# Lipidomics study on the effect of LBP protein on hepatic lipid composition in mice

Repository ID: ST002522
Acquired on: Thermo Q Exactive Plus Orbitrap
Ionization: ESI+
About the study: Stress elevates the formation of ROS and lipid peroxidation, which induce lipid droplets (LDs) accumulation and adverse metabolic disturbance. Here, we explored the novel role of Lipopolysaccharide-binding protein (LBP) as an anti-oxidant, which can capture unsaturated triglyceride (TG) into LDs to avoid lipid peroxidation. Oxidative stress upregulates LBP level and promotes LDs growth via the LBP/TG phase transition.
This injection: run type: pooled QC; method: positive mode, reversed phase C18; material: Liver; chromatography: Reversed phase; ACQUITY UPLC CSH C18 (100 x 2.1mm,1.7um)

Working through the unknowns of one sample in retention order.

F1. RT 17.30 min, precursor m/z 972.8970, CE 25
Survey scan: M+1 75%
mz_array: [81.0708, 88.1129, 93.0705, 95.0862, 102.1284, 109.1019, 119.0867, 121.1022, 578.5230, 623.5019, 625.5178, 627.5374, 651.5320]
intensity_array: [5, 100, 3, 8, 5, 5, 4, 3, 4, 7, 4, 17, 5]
Small ions: 109.1019 C8H13+, 95.0862 C7H11+, 88.1129 C5H14N+. No formula scored well. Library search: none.

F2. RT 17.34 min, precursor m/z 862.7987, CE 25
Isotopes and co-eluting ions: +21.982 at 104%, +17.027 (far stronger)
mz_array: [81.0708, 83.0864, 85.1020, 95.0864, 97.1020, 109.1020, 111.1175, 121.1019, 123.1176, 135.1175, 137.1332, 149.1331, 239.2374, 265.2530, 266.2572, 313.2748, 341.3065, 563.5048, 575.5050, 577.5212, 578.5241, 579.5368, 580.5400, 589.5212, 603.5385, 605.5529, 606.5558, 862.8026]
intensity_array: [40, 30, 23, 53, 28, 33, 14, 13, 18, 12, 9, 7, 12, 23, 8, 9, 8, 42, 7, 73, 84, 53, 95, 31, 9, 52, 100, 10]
Tentative composition C55H105O6+. The selected precursor is its M+1 isotope peak.

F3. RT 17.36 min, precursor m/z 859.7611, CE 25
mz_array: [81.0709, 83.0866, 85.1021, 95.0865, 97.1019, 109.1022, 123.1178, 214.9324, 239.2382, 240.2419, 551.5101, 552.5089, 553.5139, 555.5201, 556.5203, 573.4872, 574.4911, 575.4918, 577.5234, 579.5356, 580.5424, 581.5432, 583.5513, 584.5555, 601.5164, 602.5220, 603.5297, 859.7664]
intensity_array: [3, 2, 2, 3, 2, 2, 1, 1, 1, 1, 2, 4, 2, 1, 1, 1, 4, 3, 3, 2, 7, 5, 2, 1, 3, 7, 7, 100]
Small ions: 123.1178 C9H15+, 109.1022 C8H13+, 97.1019 C7H13+, 95.0865 C7H11+, 85.1021 C6H13+, 83.0866 C6H11+, 81.0709 C6H9+. No formula scored well. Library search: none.
